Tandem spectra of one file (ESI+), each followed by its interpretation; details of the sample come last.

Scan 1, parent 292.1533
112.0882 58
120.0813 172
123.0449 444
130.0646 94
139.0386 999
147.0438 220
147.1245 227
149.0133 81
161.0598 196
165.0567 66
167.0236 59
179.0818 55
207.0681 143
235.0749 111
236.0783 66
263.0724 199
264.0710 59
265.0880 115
Tentatively COc1cc(C(=O)OC2CC3CCC(C2)N3C)ccc1O or a related isomer (C16H21NO4, [M+H]+). This scan alone may not settle the call. Estimated probability 0.52. Retention time: 185 s.
Possible structures for C16H21NO4 [M+H]+ (probability): COc1cc(C(=O)OC2CC3CCC(C2)N3C)ccc1O: 0.27; something else: 0.73

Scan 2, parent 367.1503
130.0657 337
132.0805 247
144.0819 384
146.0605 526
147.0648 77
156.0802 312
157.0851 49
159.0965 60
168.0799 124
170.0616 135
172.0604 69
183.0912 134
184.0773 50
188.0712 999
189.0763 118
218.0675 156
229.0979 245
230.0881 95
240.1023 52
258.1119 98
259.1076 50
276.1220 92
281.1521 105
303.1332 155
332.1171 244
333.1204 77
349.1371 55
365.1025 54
Precursor loses CH2O2 + H2O to 303.1332. [M+H]+ of C17H22N2O7, probably 1-beta-D-Glucopyranosyl-L-tryptophan, NC(Cc1cn(C2OC(CO)C(O)C(O)C2O)c2ccccc12)C(=O)O. Class: Nucleoside and nucleotide analogues. Estimated probability 0.70. Retention time: 46 s.
Possible structures for C17H22N2O7 [M+H]+ (probability): 1-beta-D-Glucopyranosyl-L-tryptophan, NC(Cc1cn(C2OC(CO)C(O)C(O)C2O)c2ccccc12)C(=O)O: 0.70; Tryptophan 2-C-mannoside, NC(Cc1c(C2OC(CO)C(O)C(O)C2O)[nH]c2ccccc12)C(=O)O: 0.09; something else: 0.21

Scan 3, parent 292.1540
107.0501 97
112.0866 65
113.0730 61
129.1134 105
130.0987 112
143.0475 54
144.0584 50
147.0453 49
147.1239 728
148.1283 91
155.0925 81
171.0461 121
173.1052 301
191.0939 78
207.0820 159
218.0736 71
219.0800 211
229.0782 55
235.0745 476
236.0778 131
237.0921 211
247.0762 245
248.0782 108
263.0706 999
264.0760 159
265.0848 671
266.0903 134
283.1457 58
Ion formula probably C16H22NO4+. This scan alone may not settle the call. Some main peaks are unassigned, so the spectrum may be mixed. Retention time: 195 s.

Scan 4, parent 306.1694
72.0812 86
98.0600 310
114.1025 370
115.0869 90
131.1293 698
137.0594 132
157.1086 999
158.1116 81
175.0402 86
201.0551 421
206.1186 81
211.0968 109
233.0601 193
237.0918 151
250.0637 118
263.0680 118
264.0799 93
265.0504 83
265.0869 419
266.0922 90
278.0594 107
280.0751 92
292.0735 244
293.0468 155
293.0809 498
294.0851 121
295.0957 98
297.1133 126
Ion formula probably C15H25NNaO4+. Another ion of the same compound would help confirm this. Some main peaks are unassigned, so the spectrum may be mixed. Retention time: 214 s.

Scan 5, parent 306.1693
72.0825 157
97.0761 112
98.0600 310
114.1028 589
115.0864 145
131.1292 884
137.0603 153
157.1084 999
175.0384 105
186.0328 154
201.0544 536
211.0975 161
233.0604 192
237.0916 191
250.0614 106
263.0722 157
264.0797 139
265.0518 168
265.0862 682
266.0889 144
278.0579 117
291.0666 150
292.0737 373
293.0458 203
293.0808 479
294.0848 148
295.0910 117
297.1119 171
Ion formula probably C15H25NNaO4+. Another ion of the same compound would help confirm this. Some main peaks are unassigned, so the spectrum may be mixed. Retention time: 215 s.

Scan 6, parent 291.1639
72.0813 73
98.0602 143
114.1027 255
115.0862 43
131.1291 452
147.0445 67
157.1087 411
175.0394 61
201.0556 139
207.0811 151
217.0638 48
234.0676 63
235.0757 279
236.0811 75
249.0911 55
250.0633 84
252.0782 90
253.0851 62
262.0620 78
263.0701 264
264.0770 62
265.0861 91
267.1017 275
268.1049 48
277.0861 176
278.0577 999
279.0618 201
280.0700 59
Low-mass fragments fit 131.1291 C5H15N4+, 72.0813 C4H10N+. No formula scored well. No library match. Retention time: 211 s.

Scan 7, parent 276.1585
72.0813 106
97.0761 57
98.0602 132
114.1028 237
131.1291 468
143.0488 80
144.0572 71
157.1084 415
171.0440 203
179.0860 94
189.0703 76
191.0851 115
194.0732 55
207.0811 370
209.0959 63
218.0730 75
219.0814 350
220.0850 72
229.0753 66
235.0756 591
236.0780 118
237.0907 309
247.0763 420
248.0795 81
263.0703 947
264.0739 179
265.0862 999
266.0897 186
Low-mass fragments fit 131.1291 C5H15N4+, 98.0602 C5H8NO+, 72.0813 C4H10N+. No formula scored well. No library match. Retention time: 212 s.

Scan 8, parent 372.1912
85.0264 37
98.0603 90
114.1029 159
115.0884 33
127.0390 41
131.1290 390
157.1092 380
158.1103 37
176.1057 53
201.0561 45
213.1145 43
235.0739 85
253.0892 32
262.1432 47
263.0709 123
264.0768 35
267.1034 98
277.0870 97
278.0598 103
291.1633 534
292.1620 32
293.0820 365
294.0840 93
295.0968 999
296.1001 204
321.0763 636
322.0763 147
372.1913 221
Low-mass fragments fit 131.1290 C5H15N4+, 98.0603 C5H8NO+. No formula scored well. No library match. Retention time: 176 s.

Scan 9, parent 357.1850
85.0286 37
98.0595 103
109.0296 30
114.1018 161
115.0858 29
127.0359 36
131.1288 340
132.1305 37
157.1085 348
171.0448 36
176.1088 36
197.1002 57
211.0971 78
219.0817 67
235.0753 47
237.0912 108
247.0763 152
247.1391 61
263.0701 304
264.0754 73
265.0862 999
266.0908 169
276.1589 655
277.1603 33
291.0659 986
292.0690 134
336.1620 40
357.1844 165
Low-mass fragments fit 131.1288 C5H15N4+, 114.1018 C5H12N3+. No formula scored well. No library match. Retention time: 189 s.

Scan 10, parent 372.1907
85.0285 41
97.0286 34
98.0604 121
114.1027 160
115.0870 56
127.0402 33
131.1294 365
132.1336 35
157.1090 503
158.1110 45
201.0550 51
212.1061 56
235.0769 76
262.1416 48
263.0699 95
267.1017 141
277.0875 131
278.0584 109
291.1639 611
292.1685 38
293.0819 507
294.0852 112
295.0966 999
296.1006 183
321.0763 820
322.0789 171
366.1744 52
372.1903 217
Low-mass fragments fit 131.1294 C5H15N4+, 115.0870 C5H11N2O+, 98.0604 C5H8NO+. No formula scored well. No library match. Retention time: 191 s.

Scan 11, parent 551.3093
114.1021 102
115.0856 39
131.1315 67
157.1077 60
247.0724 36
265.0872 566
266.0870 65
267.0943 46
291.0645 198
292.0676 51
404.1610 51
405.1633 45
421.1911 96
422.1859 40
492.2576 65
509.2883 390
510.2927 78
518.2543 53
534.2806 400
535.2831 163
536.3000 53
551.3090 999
Tentatively Hordatine A, NC(N)=NCCCCNC(=O)C=Cc1ccc2c(c1)C(C(=O)NCCCCN=C(N)N)C(c1ccc(O)cc1)O2 (C28H38N8O4, [M+H]+). Class: 2-arylbenzofuran flavonoids. Estimated probability 0.66. Retention time: 201 s.
Possible structures for C28H38N8O4 [M+H]+ (probability): Hordatine A, NC(N)=NCCCCNC(=O)C=Cc1ccc2c(c1)C(C(=O)NCCCCN=C(N)N)C(c1ccc(O)cc1)O2: 0.66; NNC=NCCCCNC(=O)C=Cc1ccc2c(c1)C(C(=O)NCCCCN=CNN)C(c1ccc(O)cc1)O2: 0.04; something else: 0.30

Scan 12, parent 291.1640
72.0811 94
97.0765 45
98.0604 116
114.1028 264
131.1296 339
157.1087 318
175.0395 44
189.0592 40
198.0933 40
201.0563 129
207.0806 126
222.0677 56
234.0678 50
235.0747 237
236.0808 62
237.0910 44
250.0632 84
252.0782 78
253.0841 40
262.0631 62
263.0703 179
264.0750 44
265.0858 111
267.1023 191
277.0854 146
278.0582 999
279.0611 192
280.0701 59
Low-mass fragments fit 131.1296 C5H15N4+, 72.0811 C4H10N+. No formula scored well. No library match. Retention time: 199 s.

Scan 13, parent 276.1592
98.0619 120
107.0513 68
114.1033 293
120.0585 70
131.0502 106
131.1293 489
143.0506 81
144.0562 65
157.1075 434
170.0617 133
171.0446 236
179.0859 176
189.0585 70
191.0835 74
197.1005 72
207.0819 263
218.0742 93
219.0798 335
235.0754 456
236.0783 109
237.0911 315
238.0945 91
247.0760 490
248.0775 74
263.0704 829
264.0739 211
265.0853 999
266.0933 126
Low-mass fragments fit 131.1293 C5H15N4+. No formula scored well. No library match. Retention time: 198 s.

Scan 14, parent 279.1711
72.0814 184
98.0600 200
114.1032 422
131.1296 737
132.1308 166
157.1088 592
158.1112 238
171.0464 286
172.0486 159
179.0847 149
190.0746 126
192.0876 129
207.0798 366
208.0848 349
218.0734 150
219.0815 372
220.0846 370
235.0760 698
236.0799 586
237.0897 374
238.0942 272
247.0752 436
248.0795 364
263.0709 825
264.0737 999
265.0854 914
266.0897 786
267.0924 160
Ion formula probably C15H23N2O3+. This scan alone may not settle the call. Some main peaks are unassigned, so the spectrum may be mixed. Retention time: 212 s.

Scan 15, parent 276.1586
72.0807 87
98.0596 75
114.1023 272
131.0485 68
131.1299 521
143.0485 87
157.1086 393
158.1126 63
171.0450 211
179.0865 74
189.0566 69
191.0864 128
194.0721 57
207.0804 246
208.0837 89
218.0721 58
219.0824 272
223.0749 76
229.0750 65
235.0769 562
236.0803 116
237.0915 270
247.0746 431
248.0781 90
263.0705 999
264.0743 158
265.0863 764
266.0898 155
Low-mass fragments fit 131.1299 C5H15N4+, 114.1023 C5H12N3+, 72.0807 C4H10N+. No formula scored well. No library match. Retention time: 199 s.

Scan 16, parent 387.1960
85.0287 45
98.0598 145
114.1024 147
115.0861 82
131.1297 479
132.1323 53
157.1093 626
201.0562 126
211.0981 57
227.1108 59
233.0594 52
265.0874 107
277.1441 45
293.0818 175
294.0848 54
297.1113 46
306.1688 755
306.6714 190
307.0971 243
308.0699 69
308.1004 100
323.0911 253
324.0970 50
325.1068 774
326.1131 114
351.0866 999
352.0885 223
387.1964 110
Low-mass fragments fit 131.1297 C5H15N4+, 115.0861 C5H11N2O+, 114.1024 C5H12N3+. No formula scored well. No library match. Retention time: 194 s.

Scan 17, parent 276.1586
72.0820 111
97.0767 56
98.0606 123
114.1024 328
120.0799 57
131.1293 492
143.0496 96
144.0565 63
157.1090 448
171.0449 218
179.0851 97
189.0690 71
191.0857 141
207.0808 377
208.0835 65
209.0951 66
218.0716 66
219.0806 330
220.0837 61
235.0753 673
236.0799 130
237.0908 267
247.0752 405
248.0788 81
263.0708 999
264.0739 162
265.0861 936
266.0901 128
Low-mass fragments fit 131.1293 C5H15N4+, 114.1024 C5H12N3+, 98.0606 C5H8NO+. No formula scored well. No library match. Retention time: 201 s.

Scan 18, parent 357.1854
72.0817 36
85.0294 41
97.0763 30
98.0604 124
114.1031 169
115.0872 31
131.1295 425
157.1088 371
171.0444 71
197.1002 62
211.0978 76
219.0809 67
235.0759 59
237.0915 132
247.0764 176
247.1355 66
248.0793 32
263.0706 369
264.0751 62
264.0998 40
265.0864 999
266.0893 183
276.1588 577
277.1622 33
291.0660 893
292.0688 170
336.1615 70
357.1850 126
Low-mass fragments fit 131.1295 C5H15N4+, 98.0604 C5H8NO+. No formula scored well. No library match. Retention time: 191 s.

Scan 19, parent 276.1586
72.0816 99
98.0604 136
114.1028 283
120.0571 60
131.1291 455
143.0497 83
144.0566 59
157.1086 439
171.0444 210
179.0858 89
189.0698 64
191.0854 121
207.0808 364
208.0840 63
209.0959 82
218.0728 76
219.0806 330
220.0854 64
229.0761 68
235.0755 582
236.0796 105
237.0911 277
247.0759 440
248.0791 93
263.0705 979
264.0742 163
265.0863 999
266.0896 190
Low-mass fragments fit 131.1291 C5H15N4+, 98.0604 C5H8NO+, 72.0816 C4H10N+. No formula scored well. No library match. Retention time: 211 s.

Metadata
Source given for the study: food metagenome
Acquired on: maXis
Extract: ethanol-water
Material: food
Method: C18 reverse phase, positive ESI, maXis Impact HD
Project: GFOP - Food - Plate1-26;28
